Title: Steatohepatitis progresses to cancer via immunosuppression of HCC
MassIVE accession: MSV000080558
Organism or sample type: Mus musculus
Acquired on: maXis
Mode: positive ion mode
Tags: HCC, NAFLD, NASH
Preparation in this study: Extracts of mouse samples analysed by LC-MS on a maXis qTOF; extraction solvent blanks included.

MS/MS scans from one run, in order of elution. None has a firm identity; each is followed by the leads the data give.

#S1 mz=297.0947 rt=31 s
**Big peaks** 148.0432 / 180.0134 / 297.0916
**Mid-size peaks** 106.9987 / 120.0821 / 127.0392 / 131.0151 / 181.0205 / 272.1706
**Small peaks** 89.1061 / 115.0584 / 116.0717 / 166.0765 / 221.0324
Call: Small ions: 127.0392 C6H7O3+.

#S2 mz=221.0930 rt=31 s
**Big peaks** 130.0647 [C9H8N+ (C2H5NO3 lost)] / 157.0762 [C10H9N2+ (CH2O2 + H2O lost)] / 175.0863 [C10H11N2O+ (CH2O2 lost)] / 221.0928 [C11H13N2O3+ precursor]
**Mid-size peaks** 120.0639 / 132.0437 [C8H6NO+ (C3H7NO2 lost)] / 133.0650 [C9H9O+ (C2H4N2O2 lost)] / 148.0747 / 158.0615 / 174.0249 / 202.0611 / 203.0844 / 204.0607 / 209.0457
Call: Ion C11H13N2O3+, likely [M+H]+ of C11H12N2O3; structure open. This scan alone may not settle the call.
Possible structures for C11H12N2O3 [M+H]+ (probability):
34% Oxindolylalanine, NC(CC1C(=O)Nc2ccccc21)C(=O)O
5% 2-amino-3-(3-hydroxyindol-3-yl)propanoic acid, NC(CC1(O)C=Nc2ccccc21)C(=O)O
3% O=CC1CC2(O)c3ccccc3NC2(O)N1
58% none of these

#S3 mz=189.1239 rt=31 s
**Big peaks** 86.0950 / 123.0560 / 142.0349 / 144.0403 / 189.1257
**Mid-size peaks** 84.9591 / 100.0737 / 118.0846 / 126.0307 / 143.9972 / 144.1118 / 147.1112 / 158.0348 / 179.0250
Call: Best ion formula, uncertain: C8H17N2O3+. This scan alone may not settle the call.

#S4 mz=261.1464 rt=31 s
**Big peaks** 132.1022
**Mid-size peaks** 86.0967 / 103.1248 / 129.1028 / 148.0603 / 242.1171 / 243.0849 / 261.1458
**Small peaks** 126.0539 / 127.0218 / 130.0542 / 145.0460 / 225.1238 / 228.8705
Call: Small ions: 132.1022 C6H14NO2+, 129.1028 C6H13N2O+, 86.0967 C5H12N+. Often a marker: 86.0967 (leucine or isoleucine immonium); isomers are possible.

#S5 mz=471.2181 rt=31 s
**Big peaks** 471.2185 [C18H35N2O12+ precursor]
**Mid-size peaks** 116.0704 [C5H10NO2+] / 128.0741 / 132.1013 [C6H14NO2+] / 138.0526 / 163.0576 / 225.1240 [C11H17N2O3+] / 273.1484 [C17H21O3+] / 342.1260 / 435.1997 [C18H31N2O10+ (2 H2O lost)] / 453.2090 [C18H33N2O11+ (H2O lost)]
**Small peaks** 110.0574 / 274.1014 / 292.1024 [C11H18NO8+]
Call: Best ion formula, uncertain: C18H35N2O12+. This scan alone may not settle the call.

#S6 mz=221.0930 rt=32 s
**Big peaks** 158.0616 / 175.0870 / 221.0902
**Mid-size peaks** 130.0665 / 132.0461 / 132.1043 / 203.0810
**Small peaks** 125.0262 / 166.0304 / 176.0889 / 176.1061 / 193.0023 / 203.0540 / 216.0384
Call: Mass differences fit CH2O2 to 175.0870.

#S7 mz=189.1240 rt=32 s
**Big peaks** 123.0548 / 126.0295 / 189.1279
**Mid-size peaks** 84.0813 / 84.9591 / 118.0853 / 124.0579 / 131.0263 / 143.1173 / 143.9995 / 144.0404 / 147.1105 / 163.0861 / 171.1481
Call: Best ion formula, uncertain: C8H17N2O3+. This scan alone may not settle the call.

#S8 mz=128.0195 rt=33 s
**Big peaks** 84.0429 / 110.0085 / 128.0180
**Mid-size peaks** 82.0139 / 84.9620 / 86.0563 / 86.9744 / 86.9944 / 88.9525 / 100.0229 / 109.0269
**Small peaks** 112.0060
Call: Mass differences fit H2O to 110.0085, CH2O2 to 82.0139.

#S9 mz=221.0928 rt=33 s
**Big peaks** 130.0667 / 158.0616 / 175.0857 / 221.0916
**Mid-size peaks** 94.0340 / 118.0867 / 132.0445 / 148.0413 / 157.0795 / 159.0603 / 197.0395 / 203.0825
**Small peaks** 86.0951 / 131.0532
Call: Ion formula C11H13N2O3+; adduct and structure open. This scan alone may not settle the call.

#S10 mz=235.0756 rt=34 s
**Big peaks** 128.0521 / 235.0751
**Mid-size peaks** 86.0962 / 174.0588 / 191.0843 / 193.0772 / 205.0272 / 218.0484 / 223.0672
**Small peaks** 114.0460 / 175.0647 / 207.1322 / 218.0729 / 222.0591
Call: Candidate ion formulas, none certain: C8H15N2O4S+ (52% of fragment height). Mass differences fit NH3 to 218.0484. Small ions: 86.0962 C5H12N+. Often a marker: 86.0962 (leucine or isoleucine immonium); isomers are possible.

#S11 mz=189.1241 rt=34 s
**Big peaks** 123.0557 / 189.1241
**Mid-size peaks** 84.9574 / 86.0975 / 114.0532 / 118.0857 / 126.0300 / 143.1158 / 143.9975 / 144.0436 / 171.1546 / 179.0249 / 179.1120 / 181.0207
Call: Best ion formula, uncertain: C8H17N2O3+. This scan alone may not settle the call.

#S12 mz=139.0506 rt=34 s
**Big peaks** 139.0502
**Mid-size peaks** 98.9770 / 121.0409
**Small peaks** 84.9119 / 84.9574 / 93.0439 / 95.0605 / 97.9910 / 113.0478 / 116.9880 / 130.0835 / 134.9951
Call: Ion formula C6H7N2O2+; adduct and structure open.

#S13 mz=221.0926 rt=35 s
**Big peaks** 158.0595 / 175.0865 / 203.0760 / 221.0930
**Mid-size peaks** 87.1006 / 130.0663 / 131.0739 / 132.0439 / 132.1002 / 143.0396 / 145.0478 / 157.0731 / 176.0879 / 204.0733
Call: Ion C11H13N2O3+, likely [M+H]+ of C11H12N2O3; structure open.

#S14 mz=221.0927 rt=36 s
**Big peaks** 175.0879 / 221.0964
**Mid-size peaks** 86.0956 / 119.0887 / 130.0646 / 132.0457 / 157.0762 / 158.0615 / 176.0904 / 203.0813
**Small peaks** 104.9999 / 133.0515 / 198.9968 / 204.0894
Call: Mass differences fit H2O to 203.0813, CH2O2 to 175.0879, CH2O2 + H2O to 157.0762. Small ions: 157.0762 C10H9N2+, 130.0646 C9H8N+, 86.0956 C5H12N+. Often a marker: 130.0646 (indole methylene); isomers are possible.

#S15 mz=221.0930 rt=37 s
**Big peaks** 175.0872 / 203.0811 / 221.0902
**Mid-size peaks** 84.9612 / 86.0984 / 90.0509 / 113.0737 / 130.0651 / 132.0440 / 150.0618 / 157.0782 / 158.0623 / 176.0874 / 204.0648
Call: Mass differences fit CH2O2 to 175.0872, CH2O2 + H2O to 157.0782. Small ions: 130.0651 C9H8N+. Often a marker: 130.0651 (indole methylene); isomers are possible.

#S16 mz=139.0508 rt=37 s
**Big peaks** 139.0509 [C6H7N2O2+ precursor]
**Mid-size peaks** 93.0457 [C5H5N2+ (CH2O2 lost)] / 98.9740 / 121.0389 [C6H5N2O+ (H2O lost)]
**Small peaks** 102.0956 / 119.0315 / 130.0899 / 134.9961
Call: Ion C6H7N2O2+, likely [M+H]+ of C6H6N2O2; structure open.
Possible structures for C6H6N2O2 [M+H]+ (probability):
10% Urocanic acid, O=C(O)C=Cc1cnc[nH]1
90% none of these

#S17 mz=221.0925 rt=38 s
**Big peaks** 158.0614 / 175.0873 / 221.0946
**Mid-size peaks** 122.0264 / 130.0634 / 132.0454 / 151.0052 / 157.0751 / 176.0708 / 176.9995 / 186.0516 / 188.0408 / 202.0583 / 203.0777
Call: Mass differences fit CH3NO to 176.0708, CH2O2 to 175.0873.

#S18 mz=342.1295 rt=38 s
**Big peaks** 116.0703 [C5H10NO2+]
**Mid-size peaks** 86.0951 / 132.1022 [C6H14NO2+] / 161.0917 [C6H13N2O3+] / 227.0640 / 326.1287 / 342.1290 [C14H20N3O7+ precursor]
**Small peaks** 99.0440 [C5H7O2+] / 103.1261 / 181.0602 [C8H9N2O3+] / 315.0480 / 331.2131 / 333.0797 / 340.1566
Call: Best ion formula, uncertain: C14H20N3O7+.

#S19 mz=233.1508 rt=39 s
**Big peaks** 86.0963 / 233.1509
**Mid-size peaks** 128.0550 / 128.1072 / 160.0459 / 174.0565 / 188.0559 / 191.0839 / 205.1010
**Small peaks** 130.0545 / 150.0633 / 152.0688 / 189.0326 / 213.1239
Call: Best ion formula, uncertain: C10H21N2O4+. This scan alone may not settle the call.

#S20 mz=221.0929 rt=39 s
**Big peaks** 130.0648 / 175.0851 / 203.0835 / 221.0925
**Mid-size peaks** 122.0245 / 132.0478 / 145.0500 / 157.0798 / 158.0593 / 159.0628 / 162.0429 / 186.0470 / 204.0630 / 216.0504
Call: Ion formula C11H13N2O3+; adduct and structure open. This scan alone may not settle the call.

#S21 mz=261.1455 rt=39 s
**Big peaks** 86.0957 [C5H12N+] / 132.1019 [C6H14NO2+]
**Mid-size peaks** 84.0419 / 84.0812 [C5H10N+] / 114.0924 / 147.0766 [C5H11N2O3+] / 261.1457 [C11H21N2O5+ precursor]
**Small peaks** 130.0498 [C5H8NO3+] / 142.1235 [C8H16NO+] / 148.0647 / 149.0640 / 221.1034 / 241.0850 / 259.0981
Call: Ion C11H21N2O5+, likely [M+H]+ of C11H20N2O5; structure open. Likely class: Carboxylic acids and derivatives.
Possible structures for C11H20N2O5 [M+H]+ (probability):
13% gamma-Glutamylleucine, CC(C)CC(NC(=O)CCC(N)C(=O)O)C(=O)O
7% gamma-Glu-Ile, CCC(C)C(NC(=O)CCC(N)C(=O)O)C(=O)O
80% none of these

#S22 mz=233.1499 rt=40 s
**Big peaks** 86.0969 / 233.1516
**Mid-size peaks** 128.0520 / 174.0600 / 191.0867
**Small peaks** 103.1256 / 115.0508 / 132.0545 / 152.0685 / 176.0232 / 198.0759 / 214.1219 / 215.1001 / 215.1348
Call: Candidate ion formulas, none certain: C10H21N2O4+ (24% of fragment height). Small ions: 86.0969 C5H12N+. Often a marker: 86.0969 (leucine or isoleucine immonium); isomers are possible.

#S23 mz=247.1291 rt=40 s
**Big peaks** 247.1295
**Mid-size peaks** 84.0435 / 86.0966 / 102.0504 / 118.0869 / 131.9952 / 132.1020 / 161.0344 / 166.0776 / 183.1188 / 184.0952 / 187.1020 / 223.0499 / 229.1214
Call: Best ion formula, uncertain: C10H19N2O5+.

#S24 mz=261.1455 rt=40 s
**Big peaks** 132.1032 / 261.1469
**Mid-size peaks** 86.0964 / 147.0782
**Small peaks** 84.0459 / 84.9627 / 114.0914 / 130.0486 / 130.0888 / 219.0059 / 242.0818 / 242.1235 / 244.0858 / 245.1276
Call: Mass differences fit C5H7NO3 to 132.1032. Small ions: 86.0964 C5H12N+. Often a marker: 86.0964 (leucine or isoleucine immonium); isomers are possible.

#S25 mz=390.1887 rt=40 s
**Big peaks** 132.1017 [C6H14NO2+]
**Mid-size peaks** 84.0428 / 86.0956 [C5H12N+] / 182.0836 [C12H10N2+•] / 201.1304 / 259.0989
**Small peaks** 130.0619 [C4H8N3O2+] / 164.0767 / 215.1447 / 229.1246 / 262.0433 / 268.0193 / 343.9875 / 361.0063
Call: Ion C16H28N3O8+, likely [M+H]+ of C16H27N3O8; structure open. This scan alone may not settle the call.

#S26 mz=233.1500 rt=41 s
**Big peaks** 86.0961 [C5H12N+] / 233.1503 [C10H21N2O4+ precursor]
**Mid-size peaks** 174.0564 / 191.0844 / 215.1436
**Small peaks** 100.0402 [C4H6NO2+] / 120.0679 / 128.0518 / 187.1081 [C8H15N2O3+ (C2H6O lost)] / 189.0684 / 215.1073 / 216.0906 / 218.1383 / 223.0568
Call: Ion C10H21N2O4+, likely [M+H]+ of C10H20N2O4; structure open. Likely class: Carboxylic acids and derivatives.

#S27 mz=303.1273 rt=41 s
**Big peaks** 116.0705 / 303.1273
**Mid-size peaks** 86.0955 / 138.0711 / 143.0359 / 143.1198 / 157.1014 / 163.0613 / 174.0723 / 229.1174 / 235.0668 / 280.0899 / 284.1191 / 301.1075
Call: Small ions: 157.1014 C12H13+, 116.0705 C5H10NO2+, 86.0955 C5H12N+. Often a marker: 86.0955 (leucine or isoleucine immonium); isomers are possible.

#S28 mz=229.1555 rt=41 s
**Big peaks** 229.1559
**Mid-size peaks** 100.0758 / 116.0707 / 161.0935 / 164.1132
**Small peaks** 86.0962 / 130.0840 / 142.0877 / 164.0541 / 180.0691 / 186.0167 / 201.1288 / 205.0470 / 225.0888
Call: Best ion formula, uncertain: C11H21N2O3+. The call may need more than this one scan.

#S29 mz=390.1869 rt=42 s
**Big peaks** 132.1022 [C6H14NO2+]
**Mid-size peaks** 86.0945 / 103.1183 / 130.0501 [C5H8NO3+] / 193.0358 / 201.1209 / 203.1054 [C11H13N3O+•] / 259.0927 [C10H15N2O6+] / 271.0543 / 302.0323 / 321.2338 / 361.0595
**Small peaks** 148.0584 / 166.0833
Call: Best ion formula, uncertain: C16H28N3O8+.
Possible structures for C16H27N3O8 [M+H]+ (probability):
20% Glu-Glu-Ile, CCC(C)C(NC(=O)C(CCC(=O)O)NC(=O)C(N)CCC(=O)O)C(=O)O
80% none of these
